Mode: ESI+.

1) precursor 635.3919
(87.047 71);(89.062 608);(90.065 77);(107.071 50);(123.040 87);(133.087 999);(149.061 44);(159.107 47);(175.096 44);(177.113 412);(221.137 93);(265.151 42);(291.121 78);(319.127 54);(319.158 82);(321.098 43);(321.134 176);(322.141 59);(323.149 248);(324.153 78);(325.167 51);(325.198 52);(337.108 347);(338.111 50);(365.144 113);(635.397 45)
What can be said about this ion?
Fragments: 323.149 C17H23O6+, 177.113 C8H17O4+, 133.087 C6H13O3+, 89.062 C4H9O2+. [M+H]+ of C28H58O15, probably HO-PEG14-OH, OCCOCCOCCOCCOCCOCCOCCOCCOCCOCCOCCOCCOCCOCCO. RT 209 s.
Structure candidates for C28H58O15 [M+H]+, most likely first: 78% HO-PEG14-OH, OCCOCCOCCOCCOCCOCCOCCOCCOCCOCCOCCOCCOCCOCCO | 22% not listed

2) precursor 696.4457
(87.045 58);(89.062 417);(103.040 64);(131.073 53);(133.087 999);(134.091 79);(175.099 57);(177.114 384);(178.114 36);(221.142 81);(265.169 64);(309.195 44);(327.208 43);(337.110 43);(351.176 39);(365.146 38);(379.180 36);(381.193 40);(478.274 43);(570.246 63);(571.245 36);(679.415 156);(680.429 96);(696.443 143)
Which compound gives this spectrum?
Tentatively HO-PEG15-OH, OCCOCCOCCOCCOCCOCCOCCOCCOCCOCCOCCOCCOCCOCCOCCO (C30H62O16, [M+NH4]+). A better scan would help confirm this. RT 214 s.
Structure candidates for C30H62O16 [M+NH4]+, most likely first: 60% HO-PEG15-OH, OCCOCCOCCOCCOCCOCCOCCOCCOCCOCCOCCOCCOCCOCCOCCO | 40% not listed

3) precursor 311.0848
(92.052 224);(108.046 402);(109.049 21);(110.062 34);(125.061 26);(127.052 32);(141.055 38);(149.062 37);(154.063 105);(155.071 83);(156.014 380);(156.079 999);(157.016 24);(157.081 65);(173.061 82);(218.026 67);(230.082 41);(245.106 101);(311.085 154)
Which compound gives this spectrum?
Tentatively Sulfadimethoxine, COc1cc(NS(=O)(=O)c2ccc(N)cc2)nc(OC)n1 (C12H14N4O4S, [M+H]+). A better scan would help confirm this. RT 233 s.
Structure candidates for C12H14N4O4S [M+H]+, most likely first: 59% Sulfadimethoxine, COc1cc(NS(=O)(=O)c2ccc(N)cc2)nc(OC)n1 | 7% sulphamoprine, COc1cc(OC)nc(NS(=O)(=O)c2ccc(N)cc2)n1 | 4% Sulfadoxine, COc1ncnc(NS(=O)(=O)c2ccc(N)cc2)c1OC | 30% not listed

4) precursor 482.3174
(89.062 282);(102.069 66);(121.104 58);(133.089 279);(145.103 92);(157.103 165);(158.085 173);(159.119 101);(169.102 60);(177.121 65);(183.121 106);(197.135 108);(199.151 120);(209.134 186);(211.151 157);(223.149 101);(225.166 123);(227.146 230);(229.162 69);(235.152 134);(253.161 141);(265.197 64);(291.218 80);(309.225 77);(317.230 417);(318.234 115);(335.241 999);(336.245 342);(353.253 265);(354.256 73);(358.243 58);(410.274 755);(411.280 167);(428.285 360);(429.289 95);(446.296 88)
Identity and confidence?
Peaks explained: 428.285 C26H38NO4+, 410.274 C26H36NO3+, 317.230 C24H29+, 227.146 C16H19O+, 209.134 C16H17+, 157.103 C12H13+. Tentative composition C26H44NO7+. RT 234 s.
Structure candidates for C26H43NO7 [M+H]+, most likely first: 7% CC(CCC(=O)NCC(=O)O)C1CCC2C3C(O)C(O)C4CC(O)CCC4(C)C3CC(O)C12C (in silico) | 5% CC(CCC(=O)NCC(=O)O)C1CCC2C3C(O)CC4C(O)C(O)CCC4(C)C3CC(O)C12C | 88% not listed

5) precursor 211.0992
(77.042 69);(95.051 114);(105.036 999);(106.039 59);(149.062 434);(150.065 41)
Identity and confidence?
Tentatively 2-(2-Hydroxyethoxy)ethyl benzoate, O=C(OCCOCCO)c1ccccc1 or a related isomer (C11H14O4, [M+H]+). RT 248 s.
Structure candidates for C11H14O4 [M+H]+, most likely first: 41% 2-(2-Hydroxyethoxy)ethyl benzoate, O=C(OCCOCCO)c1ccccc1 | 59% not listed

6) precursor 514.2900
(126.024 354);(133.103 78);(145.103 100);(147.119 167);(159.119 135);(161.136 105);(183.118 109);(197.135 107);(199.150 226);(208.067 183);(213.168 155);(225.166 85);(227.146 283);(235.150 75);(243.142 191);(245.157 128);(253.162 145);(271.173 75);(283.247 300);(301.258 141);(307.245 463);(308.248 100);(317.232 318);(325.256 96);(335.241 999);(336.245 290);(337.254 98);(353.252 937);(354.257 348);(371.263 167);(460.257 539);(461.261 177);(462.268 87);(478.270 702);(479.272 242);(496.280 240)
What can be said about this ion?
Main product ions: 478.270 C26H40NO5S+, 460.257 C26H38NO4S+, 126.024 C2H8NO3S+. Tentatively 7-oxo-taurodeoxycholate, CC(CCC(=O)NCCS(=O)(=O)O)C1CCC2C3C(=O)CC4CC(O)CCC4(C)C3CC(O)C12C or a related isomer (C26H43NO7S, [M+H]+). Likely class: Steroids and steroid derivatives. RT 248 s.
Structure candidates for C26H43NO7S [M+H]+, most likely first: 25% 7-oxo-taurodeoxycholate, CC(CCC(=O)NCCS(=O)(=O)O)C1CCC2C3C(=O)CC4CC(O)CCC4(C)C3CC(O)C12C | 7% CC(CCC(=O)NCCS(=O)(=O)O)C1CCC23C4C(CC(O)C12C)C1(C)CCC(O)CC1CC43O | 3% CC(CCC(=O)NCCS(=O)(=O)O)C1CCC2C3C(=O)C(O)C4CC(O)CCC4(C)C3CCC12C (in silico) | 65% not listed

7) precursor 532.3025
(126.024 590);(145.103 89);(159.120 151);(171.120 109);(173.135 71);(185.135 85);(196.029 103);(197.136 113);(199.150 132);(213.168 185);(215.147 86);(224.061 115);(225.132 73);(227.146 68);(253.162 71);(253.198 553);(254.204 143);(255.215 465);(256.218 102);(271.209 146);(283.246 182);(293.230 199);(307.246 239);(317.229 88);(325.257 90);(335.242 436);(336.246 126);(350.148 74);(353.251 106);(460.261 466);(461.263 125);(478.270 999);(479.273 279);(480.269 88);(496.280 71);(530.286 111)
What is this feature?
Ion C26H46NO8S+, likely [M+H]+ of C26H45NO8S; structure open. RT 250 s.
Structure candidates for C26H45NO8S [M+H]+, most likely first: 45% CC(CC(O)C(=O)NCCS(=O)(=O)O)C1CCC2C3C(O)CC4CC(O)CCC4(C)C3CC(O)C12C | 7% CC(CC(O)C(=O)NCCS(=O)(=O)O)C1CC(O)C2C3C(O)CC4CC(O)CCC4(C)C3CCC12C | 48% not listed

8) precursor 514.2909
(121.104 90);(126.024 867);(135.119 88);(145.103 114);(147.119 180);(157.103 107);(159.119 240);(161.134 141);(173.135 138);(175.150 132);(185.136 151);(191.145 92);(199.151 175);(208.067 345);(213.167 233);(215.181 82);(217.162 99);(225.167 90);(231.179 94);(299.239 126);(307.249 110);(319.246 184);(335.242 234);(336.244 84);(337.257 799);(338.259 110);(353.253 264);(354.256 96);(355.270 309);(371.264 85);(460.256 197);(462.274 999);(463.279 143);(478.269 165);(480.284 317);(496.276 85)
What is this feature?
Assigned ions: 355.270 C21H39O2S+, 208.067 C7H14NO4S+, 126.024 C2H8NO3S+. Tentative composition C26H44NO7S+. RT 251 s.

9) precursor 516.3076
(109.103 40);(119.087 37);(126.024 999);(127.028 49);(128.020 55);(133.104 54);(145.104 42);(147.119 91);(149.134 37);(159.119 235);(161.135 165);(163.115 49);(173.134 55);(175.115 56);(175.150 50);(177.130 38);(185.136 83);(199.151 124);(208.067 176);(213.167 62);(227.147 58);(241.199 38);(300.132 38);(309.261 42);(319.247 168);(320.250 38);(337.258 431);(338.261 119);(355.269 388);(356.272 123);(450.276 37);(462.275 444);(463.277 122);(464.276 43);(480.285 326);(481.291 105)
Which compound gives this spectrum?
Fragment formulas: 480.285 C26H42NO5S+, 462.275 C26H40NO4S+, 126.024 C2H8NO3S+. [M+H]+ of C26H45NO7S, probably taurohyocholic acid, CC(CCC(=O)NCCS(=O)(=O)O)C1CCC2C3C(O)C(O)C4CC(O)CCC4(C)C3CCC12C. Likely class: Steroids and steroid derivatives. RT 256 s.
Structure candidates for C26H45NO7S [M+H]+, most likely first: 73% taurohyocholic acid, CC(CCC(=O)NCCS(=O)(=O)O)C1CCC2C3C(O)C(O)C4CC(O)CCC4(C)C3CCC12C | 27% not listed

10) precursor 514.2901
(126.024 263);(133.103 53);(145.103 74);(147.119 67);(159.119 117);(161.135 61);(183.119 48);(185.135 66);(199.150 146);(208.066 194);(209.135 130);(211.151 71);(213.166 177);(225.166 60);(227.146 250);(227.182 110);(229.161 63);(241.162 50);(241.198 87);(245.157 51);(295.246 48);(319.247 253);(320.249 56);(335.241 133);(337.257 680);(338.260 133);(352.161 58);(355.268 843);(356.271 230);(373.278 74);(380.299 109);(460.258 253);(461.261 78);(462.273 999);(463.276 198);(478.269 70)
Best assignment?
Tentative composition C26H44NO7S+. A better scan would help confirm this. RT 261 s.

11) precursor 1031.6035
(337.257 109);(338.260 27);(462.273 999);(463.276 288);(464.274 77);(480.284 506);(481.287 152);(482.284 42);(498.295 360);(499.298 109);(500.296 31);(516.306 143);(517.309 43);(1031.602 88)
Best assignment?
Tentative composition C52H91N2O14S2+. A better scan would help confirm this. RT 265 s.

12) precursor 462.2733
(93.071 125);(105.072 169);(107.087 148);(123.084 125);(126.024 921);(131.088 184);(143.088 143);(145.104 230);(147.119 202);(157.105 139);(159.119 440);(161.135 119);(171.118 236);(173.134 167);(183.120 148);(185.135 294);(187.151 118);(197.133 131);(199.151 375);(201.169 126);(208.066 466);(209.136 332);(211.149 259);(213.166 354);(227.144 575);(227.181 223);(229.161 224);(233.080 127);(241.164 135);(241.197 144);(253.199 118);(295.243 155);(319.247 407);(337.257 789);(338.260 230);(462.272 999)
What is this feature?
Fragment formulas: 227.144 C16H19O+, 211.149 C16H19+, 208.066 C7H14NO4S+, 171.118 C13H15+, 159.119 C12H15+, 126.024 C2H8NO3S+. Tentative composition C26H40NO4S+. RT 266 s.

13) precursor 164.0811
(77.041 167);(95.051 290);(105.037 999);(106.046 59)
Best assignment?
Tentative composition C10H11O2+. What was isolated is the M+1 isotope of that ion. RT 266 s.

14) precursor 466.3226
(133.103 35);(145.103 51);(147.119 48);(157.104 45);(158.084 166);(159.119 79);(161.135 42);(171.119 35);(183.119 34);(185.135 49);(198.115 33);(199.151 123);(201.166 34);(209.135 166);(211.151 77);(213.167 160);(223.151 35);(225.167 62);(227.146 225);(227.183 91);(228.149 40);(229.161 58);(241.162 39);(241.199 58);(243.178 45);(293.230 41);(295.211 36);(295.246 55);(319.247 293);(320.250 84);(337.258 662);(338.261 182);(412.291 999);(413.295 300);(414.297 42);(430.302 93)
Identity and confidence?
[M+H]+ of C26H43NO6, probably glycocholic acid, CC(CCC(=O)NCC(=O)O)C1CCC2C3C(O)CC4CC(O)CCC4(C)C3CC(O)C12C. Likely class: Steroids and steroid derivatives. RT 286 s.
Structure candidates for C26H43NO6 [M+H]+, most likely first: 89% glycocholic acid, CC(CCC(=O)NCC(=O)O)C1CCC2C3C(O)CC4CC(O)CCC4(C)C3CC(O)C12C | 11% not listed

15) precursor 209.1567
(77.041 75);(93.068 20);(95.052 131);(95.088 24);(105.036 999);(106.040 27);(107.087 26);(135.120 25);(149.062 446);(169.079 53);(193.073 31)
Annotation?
Tentative composition C13H21O2+. A better scan would help confirm this. Some main peaks are unassigned, so the spectrum may be mixed. RT 286 s.

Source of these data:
Organism: Homo sapiens
Mass spectrometer: maXis
Preparation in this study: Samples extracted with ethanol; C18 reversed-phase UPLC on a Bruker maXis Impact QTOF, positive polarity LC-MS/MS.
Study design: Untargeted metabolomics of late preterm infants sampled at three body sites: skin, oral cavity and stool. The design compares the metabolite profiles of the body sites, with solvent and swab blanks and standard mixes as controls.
Run details: material: feces; method: C18 RP-UPLC maXis Impact positive mode; clinical group: healthy late preterm infant
